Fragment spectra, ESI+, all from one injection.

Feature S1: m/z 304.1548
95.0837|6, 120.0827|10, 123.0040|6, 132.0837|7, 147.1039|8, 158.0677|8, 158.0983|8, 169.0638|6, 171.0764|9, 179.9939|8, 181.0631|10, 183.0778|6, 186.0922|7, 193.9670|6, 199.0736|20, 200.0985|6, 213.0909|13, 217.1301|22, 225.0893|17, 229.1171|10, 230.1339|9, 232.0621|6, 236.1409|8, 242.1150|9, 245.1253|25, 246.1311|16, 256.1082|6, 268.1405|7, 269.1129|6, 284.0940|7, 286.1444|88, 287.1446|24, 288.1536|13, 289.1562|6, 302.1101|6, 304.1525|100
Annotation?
Precursor loses H2O to 286.1444, C3H9NO2 to 213.0909. Assigned ions: 225.0893 C15H13O2+, 213.0909 C14H13O2+, 199.0736 C13H11O2+, 169.0638 C12H9O+. Tentative composition C17H22NO4+. RT 2.2 min.

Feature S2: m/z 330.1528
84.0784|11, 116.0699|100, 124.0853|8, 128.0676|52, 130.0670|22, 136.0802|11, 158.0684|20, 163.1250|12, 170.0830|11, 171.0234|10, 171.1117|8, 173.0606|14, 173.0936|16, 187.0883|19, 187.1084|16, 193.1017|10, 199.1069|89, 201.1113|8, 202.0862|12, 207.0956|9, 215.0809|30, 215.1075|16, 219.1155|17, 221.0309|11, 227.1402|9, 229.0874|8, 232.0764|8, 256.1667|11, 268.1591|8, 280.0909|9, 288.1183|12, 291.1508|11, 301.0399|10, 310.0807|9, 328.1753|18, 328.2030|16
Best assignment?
Ion C14H21N5NaO3+, likely [M+Na]+ of C14H21N5O3; structure open. This ion alone may not settle the call. RT 2.2 min.

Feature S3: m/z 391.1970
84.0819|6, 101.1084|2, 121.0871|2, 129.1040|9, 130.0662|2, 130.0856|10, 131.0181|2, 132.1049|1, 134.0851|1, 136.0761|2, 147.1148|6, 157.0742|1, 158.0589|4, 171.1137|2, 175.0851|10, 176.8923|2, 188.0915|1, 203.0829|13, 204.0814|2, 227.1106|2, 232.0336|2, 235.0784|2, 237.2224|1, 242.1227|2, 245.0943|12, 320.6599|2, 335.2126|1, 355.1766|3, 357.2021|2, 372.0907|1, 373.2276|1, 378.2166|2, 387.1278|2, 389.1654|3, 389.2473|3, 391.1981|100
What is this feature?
Tentative composition C19H27N4O5+. A better scan would help confirm this. RT 2.2 min.

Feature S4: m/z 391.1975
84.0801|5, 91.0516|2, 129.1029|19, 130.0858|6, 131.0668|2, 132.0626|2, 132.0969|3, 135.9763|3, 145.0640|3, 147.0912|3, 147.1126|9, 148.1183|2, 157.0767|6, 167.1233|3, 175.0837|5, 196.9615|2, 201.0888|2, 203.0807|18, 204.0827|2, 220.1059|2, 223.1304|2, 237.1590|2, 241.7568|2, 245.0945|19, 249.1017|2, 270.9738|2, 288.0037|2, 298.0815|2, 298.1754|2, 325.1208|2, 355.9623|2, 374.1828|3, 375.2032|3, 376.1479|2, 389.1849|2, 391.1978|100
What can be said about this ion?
Ion C19H27N4O5+, likely [M+H]+ of C19H26N4O5; structure open. A better scan would help confirm this. RT 2.2 min.
Structure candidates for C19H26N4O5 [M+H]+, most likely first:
- NCCCCC(NC(=O)CC1NC(=O)C(Cc2ccccc2)NC1=O)C(=O)O (in silico), p=0.15
- other, p=0.85

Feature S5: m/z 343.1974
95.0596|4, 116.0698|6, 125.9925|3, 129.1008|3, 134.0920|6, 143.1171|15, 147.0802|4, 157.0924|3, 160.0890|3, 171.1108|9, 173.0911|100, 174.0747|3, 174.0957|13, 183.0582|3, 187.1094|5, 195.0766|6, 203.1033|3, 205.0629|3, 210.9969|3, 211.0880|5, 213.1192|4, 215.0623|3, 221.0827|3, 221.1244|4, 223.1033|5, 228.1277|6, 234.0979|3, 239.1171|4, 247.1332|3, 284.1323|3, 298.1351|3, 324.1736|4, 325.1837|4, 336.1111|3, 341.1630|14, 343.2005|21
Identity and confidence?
Tentative composition C15H27N4O5+. RT 2.3 min.
Structure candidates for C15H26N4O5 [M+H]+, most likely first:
- CC(NC(=O)C(N)C(C)C)C(=O)N1CCCC1C(=O)NCC(=O)O, p=0.10
- CC(N)C(=O)NC(C(=O)NCC(=O)N1CCCC1C(=O)O)C(C)C, p=0.07
- other, p=0.83

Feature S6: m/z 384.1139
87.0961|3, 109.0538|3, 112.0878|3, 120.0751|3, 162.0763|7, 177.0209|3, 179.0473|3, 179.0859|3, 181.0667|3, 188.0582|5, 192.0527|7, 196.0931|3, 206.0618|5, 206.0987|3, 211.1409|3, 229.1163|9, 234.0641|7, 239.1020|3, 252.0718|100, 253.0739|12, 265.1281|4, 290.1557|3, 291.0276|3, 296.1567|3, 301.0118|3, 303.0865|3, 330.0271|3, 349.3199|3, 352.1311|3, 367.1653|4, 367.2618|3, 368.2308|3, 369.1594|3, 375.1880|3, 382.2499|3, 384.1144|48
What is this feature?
Precursor loses C5H8O4 to 252.0718. Peaks explained: 252.0718 C9H10N5O4+, 162.0763 C7H8N5+. [M+H]+ of C14H17N5O8; best candidate, uncertain: S-N6-succinyladenosine, O=C(O)CC(Nc1ncnc2c1ncn2C1OC(CO)C(O)C1O)C(=O)O. RT 2.2 min.
Structure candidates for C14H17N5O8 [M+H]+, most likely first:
- S-N6-succinyladenosine, O=C(O)CC(Nc1ncnc2c1ncn2C1OC(CO)C(O)C1O)C(=O)O, p=0.52
- O=C(O)CN(CC(=O)O)c1ncnc2c1ncn2C1OC(CO)C(O)C1O, p=0.03
- other, p=0.45

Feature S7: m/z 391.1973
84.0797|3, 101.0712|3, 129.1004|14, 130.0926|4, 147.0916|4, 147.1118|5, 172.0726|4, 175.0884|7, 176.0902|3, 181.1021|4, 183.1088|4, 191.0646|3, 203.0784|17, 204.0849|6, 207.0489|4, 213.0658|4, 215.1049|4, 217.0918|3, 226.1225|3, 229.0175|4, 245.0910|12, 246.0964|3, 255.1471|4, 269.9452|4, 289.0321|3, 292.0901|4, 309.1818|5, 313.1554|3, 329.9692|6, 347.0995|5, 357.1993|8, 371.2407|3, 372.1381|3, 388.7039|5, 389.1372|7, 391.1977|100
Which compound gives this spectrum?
Composition C19H27N4O5+; not identified further. A better scan would help confirm this. RT 2.1 min.

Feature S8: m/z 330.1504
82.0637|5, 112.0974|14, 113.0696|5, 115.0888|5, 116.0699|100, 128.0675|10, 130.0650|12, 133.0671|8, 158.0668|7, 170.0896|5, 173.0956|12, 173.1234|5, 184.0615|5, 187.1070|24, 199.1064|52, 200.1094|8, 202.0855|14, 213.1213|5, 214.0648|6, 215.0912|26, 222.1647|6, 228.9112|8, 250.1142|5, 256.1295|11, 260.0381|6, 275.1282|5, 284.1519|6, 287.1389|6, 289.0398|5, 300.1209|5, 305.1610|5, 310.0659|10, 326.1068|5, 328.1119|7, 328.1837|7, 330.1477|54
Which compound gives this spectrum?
By mass alone: 130.0650 C9H8N+, 116.0699 C5H10NO2+. No confident formula. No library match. RT 2.2 min.

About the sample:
Species: Homo sapiens
MS platform: maXis impact HD
Preparation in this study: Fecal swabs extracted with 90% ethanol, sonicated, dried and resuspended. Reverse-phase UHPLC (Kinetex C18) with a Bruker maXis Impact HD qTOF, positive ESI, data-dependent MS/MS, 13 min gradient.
Extract: 90% ethanol-water
Method: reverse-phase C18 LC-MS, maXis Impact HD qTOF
Material: stool (fecal swab)
Title: American Gut Phase 1 - Metabolomics
MassIVE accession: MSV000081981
